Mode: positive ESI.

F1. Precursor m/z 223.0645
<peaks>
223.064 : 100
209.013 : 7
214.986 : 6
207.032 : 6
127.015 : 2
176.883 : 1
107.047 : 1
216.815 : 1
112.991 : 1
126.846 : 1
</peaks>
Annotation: Reads as siloxane background ion. Confidence 0.95. It comes off at 10.3 min.

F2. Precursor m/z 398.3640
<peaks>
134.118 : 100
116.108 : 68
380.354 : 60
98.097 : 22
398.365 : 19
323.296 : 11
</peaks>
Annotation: A weak lead: FA 18:1 amide of diisopropanolamine, C24H47NO3, [M+H]+. Confidence 0.62. It comes off at 10.0 min.
Peaks:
- 398.365: C24H48NO3+ (precursor)
- 380.354: C24H46NO2+ (loss of H2O)
- 323.296: C21H39O2+ (loss of C3H9NO)
- 134.118: C6H16NO2+
- 116.108: C6H14NO+
- 98.097: C6H12N+

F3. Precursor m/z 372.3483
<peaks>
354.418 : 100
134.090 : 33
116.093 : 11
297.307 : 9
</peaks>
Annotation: Ion formula probably C22H46NO3+. Some main peaks are unassigned, so the spectrum may be mixed. It comes off at 9.9 min.

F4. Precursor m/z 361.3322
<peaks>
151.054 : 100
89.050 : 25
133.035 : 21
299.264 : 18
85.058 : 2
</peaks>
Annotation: The ion is C21H45O4+. A better scan would help confirm this. It comes off at 10.8 min.

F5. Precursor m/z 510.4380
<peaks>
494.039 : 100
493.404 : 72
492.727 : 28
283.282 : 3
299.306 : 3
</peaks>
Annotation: The ion is C27H60NO7+. A better scan would help confirm this. Some main peaks are unassigned, so the spectrum may be mixed. It comes off at 10.0 min.

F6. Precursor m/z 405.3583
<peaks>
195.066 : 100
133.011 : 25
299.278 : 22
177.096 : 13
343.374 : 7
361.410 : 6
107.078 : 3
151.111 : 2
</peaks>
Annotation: The ion is C23H49O5+. A better scan would help confirm this. It comes off at 10.6 min.

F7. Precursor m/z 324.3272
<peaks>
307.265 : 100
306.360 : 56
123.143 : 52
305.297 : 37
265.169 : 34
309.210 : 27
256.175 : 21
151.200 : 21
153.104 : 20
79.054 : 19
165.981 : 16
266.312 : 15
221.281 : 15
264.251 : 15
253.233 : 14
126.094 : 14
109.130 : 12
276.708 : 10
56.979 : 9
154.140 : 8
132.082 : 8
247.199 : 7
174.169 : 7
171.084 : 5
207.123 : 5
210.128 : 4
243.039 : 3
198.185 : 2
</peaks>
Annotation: Ion formula probably C21H42NO+. A better scan would help confirm this. Some main peaks are unassigned, so the spectrum may be mixed. It comes off at 9.9 min.

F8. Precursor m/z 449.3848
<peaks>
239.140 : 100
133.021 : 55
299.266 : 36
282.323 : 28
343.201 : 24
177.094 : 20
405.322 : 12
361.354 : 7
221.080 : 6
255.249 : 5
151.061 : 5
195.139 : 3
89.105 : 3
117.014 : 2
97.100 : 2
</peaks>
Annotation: The ion is C25H53O6+. A better scan would help confirm this. Some main peaks are unassigned, so the spectrum may be mixed. It comes off at 10.2 min.

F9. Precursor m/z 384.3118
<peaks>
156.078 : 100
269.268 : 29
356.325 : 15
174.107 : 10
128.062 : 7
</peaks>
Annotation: The ion is C22H42NO4+. A better scan would help confirm this. Confidence 0.97. It comes off at 10.0 min.

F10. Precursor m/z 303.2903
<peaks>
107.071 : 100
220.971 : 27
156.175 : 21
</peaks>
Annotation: Ion formula probably C18H39O3+. Confidence 0.52. It comes off at 10.1 min.
Peaks:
- 107.071: C4H11O3+ (loss of C14H28)

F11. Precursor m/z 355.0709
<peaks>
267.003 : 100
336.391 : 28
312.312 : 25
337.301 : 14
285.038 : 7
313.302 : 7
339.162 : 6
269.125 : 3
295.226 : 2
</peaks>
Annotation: Reads as siloxane background ion. A better scan would help confirm this. Confidence 0.93. It comes off at 10.4 min.

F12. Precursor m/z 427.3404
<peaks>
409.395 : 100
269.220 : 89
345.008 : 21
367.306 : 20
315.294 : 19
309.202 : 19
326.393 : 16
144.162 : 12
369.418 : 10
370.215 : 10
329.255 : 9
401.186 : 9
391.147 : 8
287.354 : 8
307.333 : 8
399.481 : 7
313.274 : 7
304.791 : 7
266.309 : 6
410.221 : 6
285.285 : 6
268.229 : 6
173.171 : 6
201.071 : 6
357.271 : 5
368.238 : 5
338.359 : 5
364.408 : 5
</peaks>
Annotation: The ion is C23H48NaO5+. Another ion of the same compound would help confirm this. It comes off at 10.5 min.

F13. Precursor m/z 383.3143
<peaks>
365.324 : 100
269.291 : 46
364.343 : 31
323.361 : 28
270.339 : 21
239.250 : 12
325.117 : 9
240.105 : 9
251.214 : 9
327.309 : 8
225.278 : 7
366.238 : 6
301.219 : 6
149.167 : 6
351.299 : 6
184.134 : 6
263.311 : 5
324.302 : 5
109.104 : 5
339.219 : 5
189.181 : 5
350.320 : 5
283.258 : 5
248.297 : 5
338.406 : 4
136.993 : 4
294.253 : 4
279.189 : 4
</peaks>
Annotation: The ion is C21H44NaO4+. Another ion of the same compound would help confirm this. Some main peaks are unassigned, so the spectrum may be mixed. It comes off at 10.8 min.

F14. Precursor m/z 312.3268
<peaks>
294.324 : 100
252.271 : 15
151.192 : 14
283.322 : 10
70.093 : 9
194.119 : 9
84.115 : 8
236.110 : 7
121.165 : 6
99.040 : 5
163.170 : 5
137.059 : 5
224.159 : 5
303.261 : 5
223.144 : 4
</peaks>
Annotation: Ion formula probably C20H42NO+. A better scan would help confirm this. Some main peaks are unassigned, so the spectrum may be mixed. It comes off at 10.7 min.

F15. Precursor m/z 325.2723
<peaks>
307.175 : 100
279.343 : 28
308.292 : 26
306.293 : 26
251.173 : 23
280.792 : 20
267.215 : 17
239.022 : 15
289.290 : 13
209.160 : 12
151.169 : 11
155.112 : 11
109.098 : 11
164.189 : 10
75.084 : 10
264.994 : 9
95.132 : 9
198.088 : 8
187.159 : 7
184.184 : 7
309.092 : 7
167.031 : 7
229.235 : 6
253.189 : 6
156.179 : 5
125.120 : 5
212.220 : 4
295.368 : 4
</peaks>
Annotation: Ion formula probably C18H38NaO3+. Another ion of the same compound would help confirm this. Some main peaks are unassigned, so the spectrum may be mixed. It comes off at 10.1 min.

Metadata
Source: Homo sapiens
Mass spectrometer: LTQ Orbitrap Velos
This injection: treatment: GFP plasmid; time: 48 h; material: cells; strain: HEK293T
Data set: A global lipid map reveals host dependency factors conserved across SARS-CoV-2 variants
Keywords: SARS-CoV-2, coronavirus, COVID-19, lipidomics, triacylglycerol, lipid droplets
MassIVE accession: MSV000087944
